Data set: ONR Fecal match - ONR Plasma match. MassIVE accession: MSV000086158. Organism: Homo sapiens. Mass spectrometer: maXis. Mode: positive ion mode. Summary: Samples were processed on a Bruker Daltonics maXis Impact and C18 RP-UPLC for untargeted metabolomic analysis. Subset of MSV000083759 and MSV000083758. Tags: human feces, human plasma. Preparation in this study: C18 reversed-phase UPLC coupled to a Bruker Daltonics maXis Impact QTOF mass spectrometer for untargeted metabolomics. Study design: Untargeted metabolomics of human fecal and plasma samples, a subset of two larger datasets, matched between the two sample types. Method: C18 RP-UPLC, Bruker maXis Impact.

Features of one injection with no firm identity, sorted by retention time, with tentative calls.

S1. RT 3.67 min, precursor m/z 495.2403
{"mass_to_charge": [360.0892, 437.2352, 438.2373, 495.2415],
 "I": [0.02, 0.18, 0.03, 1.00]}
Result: Ion formula probably C20H40NaO12+. Confidence 0.64.

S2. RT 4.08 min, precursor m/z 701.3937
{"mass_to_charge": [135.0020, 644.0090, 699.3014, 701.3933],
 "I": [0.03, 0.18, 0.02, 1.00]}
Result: Ion formula probably C30H62NaO16+. Another ion of the same compound would help confirm this.

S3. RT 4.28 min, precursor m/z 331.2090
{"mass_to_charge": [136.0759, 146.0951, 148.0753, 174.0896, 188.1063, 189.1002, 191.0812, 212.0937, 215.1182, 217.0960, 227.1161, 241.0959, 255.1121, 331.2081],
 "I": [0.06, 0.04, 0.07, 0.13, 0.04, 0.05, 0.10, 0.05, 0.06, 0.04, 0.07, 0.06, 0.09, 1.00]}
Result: Low-mass fragments fit 146.0951 C10H12N+, 136.0759 C8H10NO+.
